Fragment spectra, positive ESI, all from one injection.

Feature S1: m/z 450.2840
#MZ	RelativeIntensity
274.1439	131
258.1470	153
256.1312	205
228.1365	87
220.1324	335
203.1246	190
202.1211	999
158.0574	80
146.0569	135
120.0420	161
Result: Ion formula probably C25H40NO6+. (p = 0.70). It comes off at 4.7 min.
Assigned peaks: m/z 202.1211 C13H16NO+ | m/z 220.1324 C13H18NO2+ | m/z 228.1365 C15H18NO+ | m/z 258.1470 C16H20NO2+

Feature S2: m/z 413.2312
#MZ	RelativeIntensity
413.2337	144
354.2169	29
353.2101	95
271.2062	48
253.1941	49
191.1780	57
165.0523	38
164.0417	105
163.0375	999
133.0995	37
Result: [M+H-H2O]+ of C25H34O6; a weak lead is Stachybotrysin B, CC(=O)OC1CCC2(C)C(CCC(C)C23Cc2c(O)cc(CO)c(C=O)c2O3)C1(C)C or something close to it. (p = 0.61). It comes off at 4.8 min.
Assigned peaks: m/z 163.0375 C9H7O3+ | m/z 191.1780 C14H23+ | m/z 253.1941 C19H25+ | m/z 353.2101 C23H29O3+ (C2H4O2 lost)
Possible structures for C25H34O6 [M+H-H2O]+ (probability): Stachybotrysin B, CC(=O)OC1CCC2(C)C(CCC(C)C23Cc2c(O)cc(CO)c(C=O)c2O3)C1(C)C 0.06 | Myrothecisin C, CC(=O)OC1CC=C2C(CCC(C)C2(C)Cc2c(O)cc(CO)c(C=O)c2O)C1(C)C 0.05 | something else 0.89

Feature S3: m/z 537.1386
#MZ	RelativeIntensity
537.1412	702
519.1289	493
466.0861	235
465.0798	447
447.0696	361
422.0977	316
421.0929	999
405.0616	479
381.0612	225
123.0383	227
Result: Formula candidates: C26H22FN4O8+ 0.20. It comes off at 4.8 min.

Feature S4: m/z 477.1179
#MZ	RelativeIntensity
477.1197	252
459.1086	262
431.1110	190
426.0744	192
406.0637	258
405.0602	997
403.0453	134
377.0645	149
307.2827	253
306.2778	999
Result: Mass differences fit CH2O2 to 431.1110. It comes off at 4.8 min.

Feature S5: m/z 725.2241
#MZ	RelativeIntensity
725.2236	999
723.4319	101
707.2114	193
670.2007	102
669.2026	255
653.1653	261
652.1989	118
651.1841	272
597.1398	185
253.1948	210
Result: Mass differences fit H2O to 707.2114. It comes off at 4.9 min.

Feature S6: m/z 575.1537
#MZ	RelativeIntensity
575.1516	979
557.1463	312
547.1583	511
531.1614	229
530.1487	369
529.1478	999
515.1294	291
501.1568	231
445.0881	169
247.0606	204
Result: Mass differences fit CO to 547.1583, CO2 to 531.1614, CH2O2 to 529.1478, C2H4O2 to 515.1294. It comes off at 5.0 min.

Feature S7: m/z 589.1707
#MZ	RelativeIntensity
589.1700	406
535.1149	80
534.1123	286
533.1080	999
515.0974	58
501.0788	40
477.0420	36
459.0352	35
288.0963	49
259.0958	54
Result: Mass differences fit C4H8 to 533.1080. Formula candidates: C23H34NaO16+ 0.16. It comes off at 5.1 min.

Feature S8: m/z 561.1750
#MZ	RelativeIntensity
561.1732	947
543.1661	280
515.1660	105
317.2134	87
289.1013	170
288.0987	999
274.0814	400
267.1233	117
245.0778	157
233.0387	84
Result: Mass differences fit CH2O2 to 515.1660. Formula candidates: C23H28F3N4O9+ 0.16. It comes off at 5.3 min.

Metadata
Sample origin: Pseudogymnoascus pannorum
MS platform: impact HD
Study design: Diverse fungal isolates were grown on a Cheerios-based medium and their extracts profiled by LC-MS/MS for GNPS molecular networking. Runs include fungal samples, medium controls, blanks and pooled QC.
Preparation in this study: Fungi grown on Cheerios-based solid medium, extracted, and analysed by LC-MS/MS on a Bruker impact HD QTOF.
Medium: Cheerios-based medium
Material: fungal culture extract
Dataset: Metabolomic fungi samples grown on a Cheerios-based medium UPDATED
Keywords: Metabolomic, fungi, Microbes, Cheerios
Repository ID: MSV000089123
